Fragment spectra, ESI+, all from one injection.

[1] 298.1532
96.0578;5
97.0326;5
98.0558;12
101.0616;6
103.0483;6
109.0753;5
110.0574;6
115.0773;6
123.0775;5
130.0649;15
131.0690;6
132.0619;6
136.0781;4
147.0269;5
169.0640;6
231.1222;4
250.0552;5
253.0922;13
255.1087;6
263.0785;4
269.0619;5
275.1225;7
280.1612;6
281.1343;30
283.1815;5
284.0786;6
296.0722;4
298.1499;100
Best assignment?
Losses from the precursor: C2H7N to 253.0922. By mass alone: 103.0483 C3H7N2O2+. It comes off at 6.0 min.

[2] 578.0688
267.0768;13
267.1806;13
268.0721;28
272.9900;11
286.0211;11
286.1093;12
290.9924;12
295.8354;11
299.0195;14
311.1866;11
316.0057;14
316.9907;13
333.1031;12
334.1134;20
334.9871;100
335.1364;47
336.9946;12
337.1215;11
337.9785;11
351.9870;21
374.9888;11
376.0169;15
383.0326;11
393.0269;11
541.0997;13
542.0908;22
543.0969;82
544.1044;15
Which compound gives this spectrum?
Losses from the precursor: HCl to 542.0908, C8H13NO5 to 374.9888. It comes off at 3.8 min.

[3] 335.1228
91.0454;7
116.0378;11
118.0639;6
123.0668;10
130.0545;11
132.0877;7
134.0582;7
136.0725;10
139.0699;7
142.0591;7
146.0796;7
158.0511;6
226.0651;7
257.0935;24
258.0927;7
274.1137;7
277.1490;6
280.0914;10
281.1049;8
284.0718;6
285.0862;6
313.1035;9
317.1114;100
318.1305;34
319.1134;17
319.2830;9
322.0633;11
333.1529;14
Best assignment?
Losses from the precursor: H2O to 317.1114. By mass alone: 146.0796 C6H12NO3+. It comes off at 7.6 min.

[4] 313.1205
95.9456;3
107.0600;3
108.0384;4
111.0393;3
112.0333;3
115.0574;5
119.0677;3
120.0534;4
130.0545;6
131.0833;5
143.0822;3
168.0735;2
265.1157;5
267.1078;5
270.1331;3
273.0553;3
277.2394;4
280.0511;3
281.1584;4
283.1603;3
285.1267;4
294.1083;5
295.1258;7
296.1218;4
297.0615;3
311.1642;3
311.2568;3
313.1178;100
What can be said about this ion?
Losses from the precursor: CH4S to 265.1157. It comes off at 6.0 min.

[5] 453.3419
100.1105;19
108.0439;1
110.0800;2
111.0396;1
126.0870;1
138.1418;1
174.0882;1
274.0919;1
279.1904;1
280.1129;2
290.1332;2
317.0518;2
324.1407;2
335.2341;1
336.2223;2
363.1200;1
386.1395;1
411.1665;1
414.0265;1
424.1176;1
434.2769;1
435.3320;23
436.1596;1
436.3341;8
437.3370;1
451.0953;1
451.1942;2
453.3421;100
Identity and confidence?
Formula candidates: C24H45N4O4+ 0.17. Losses from the precursor: H2O to 435.3320. By mass alone: 100.1105 C6H14N+. It comes off at 8.4 min.

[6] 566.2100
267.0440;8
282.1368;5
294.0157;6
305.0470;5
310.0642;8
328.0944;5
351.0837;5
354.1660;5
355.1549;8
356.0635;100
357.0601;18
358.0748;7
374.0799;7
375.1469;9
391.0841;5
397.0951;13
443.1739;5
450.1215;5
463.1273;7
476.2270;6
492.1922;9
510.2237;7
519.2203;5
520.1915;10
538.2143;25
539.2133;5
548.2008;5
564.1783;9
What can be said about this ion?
Formula candidates: C27H33N3NaO9+ 0.09. Losses from the precursor: CO to 538.2143. It comes off at 7.8 min.

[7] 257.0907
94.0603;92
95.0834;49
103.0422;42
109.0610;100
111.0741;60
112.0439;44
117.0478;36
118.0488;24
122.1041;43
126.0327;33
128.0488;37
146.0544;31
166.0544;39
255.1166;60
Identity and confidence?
Losses from the precursor: C5H7NO3 to 128.0488. By mass alone: 118.0488 C4H8NO3+. It comes off at 5.0 min.

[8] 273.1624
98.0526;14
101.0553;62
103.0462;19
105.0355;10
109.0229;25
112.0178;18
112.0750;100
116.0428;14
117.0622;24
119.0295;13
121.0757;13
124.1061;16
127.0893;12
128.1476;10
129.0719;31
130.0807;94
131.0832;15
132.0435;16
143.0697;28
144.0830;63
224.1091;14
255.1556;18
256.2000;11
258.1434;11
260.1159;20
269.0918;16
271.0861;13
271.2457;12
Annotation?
Formula candidates: C13H25N2O2S+ 0.19. It comes off at 8.2 min.

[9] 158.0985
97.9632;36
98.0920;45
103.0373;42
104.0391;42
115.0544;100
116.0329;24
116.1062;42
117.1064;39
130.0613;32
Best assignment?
Unassigned. It comes off at 7.6 min.

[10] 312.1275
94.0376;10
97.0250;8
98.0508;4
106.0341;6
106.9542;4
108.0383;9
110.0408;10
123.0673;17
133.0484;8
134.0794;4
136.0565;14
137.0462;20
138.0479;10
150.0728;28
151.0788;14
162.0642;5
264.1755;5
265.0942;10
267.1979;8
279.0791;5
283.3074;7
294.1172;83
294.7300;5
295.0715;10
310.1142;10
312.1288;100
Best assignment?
Losses from the precursor: H2O to 294.1172, C6H10O5 to 150.0728. By mass alone: 134.0794 C5H12NO3+. It comes off at 2.7 min.

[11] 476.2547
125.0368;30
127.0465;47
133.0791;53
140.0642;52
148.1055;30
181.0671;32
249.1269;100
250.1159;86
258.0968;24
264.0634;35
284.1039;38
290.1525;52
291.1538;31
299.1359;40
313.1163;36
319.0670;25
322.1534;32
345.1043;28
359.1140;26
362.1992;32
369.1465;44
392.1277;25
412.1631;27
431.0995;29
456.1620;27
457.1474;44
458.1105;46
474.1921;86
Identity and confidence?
By mass alone: 148.1055 C5H14N3O2+. It comes off at 6.5 min.

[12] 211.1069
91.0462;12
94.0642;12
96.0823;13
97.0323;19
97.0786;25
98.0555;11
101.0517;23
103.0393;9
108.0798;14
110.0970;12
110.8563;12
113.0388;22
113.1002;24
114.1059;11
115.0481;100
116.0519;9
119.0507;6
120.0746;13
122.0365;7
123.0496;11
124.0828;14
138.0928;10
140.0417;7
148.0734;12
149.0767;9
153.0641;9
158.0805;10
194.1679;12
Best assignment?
By mass alone: 115.0481 C4H7N2O2+, 110.0970 C7H12N+. It comes off at 4.5 min.

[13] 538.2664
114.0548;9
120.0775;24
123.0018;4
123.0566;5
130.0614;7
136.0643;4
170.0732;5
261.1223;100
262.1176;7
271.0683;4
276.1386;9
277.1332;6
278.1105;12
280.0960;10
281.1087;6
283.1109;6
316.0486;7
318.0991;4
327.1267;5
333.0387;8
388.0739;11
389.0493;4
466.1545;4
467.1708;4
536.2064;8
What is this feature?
Tentative composition C28H36N5O6+. Another ion of the same compound would help confirm this. It comes off at 6.8 min.
Annotated peaks: 114.0548 C5H8NO2+; 123.0566 C6H7N2O+; 130.0614 C4H8N3O2+; 261.1223 C14H17N2O3+; 262.1176 C13H16N3O3+; 276.1386 C19H18NO+; 277.1332 C18H17N2O+; 280.0960 C17H14NO3+; 283.1109 C21H15O+; 327.1267 C13H19N4O6+

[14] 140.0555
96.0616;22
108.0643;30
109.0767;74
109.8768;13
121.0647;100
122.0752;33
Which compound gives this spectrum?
By mass alone: 108.0643 C3H10NO3+. It comes off at 4.7 min.

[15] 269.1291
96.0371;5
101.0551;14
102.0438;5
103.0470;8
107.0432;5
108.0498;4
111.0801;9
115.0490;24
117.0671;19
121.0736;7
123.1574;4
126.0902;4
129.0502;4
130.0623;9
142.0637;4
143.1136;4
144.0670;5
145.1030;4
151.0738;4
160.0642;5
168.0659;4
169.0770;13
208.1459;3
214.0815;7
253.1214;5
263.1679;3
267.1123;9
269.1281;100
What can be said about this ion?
Tentative composition C16H17N2O2+. It comes off at 6.9 min.
Annotated peaks: 111.0801 C7H11O+; 115.0490 C4H7N2O2+; 117.0671 C4H9N2O2+; 121.0736 C7H9N2+; 126.0902 C7H12NO+; 142.0637 C10H8N+; 151.0738 C9H11O2+; 169.0770 C11H9N2+; 269.1281 C16H17N2O2+ precursor

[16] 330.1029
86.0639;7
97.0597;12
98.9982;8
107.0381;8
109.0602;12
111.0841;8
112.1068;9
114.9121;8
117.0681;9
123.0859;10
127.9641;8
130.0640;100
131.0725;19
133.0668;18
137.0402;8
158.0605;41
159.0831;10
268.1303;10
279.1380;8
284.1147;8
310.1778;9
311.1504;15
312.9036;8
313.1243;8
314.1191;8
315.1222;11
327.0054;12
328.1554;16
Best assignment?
Unknown. It comes off at 5.5 min.

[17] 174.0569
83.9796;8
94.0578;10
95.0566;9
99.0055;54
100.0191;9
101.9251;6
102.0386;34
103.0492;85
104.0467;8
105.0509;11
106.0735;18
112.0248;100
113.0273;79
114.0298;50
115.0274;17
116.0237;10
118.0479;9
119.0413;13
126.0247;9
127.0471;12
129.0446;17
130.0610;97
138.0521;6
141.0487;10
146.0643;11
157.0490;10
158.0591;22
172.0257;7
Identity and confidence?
Tentative composition C10H8NO2+. This scan alone may not settle the call. Much of the strong signal is not assigned to this ion. It comes off at 4.8 min.

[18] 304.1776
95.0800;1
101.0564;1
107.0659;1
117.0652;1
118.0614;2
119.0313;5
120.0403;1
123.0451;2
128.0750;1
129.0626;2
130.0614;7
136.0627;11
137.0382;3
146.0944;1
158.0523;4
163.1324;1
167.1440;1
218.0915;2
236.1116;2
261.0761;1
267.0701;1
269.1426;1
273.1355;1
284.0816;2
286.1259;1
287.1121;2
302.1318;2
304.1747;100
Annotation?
Losses from the precursor: CH5N to 273.1355, C5H8 to 236.1116. By mass alone: 167.1440 C11H19O+. It comes off at 7.8 min.

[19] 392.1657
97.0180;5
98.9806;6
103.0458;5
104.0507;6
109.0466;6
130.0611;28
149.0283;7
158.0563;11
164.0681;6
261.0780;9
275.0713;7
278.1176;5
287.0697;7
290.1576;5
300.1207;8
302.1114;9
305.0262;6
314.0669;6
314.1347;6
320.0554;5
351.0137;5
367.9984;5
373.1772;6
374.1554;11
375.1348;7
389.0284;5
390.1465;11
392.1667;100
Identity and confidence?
Formula candidates: C19H26N3O4S+ 0.32. Losses from the precursor: NH3 to 375.1348, H2O to 374.1554. It comes off at 4.9 min.

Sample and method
Source: Bacteria (unidentified marine isolate)
Instrument: micrOTOF-Q II
Preparation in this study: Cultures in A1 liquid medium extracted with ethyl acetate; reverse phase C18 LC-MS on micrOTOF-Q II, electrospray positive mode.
Sample metadata: insecticidal activity class: C; method: C18 reverse phase, ESI positive, micrOTOF-Q II; material: bacterial culture extract; extract: ethyl acetate; medium: A1 liquid medium
Data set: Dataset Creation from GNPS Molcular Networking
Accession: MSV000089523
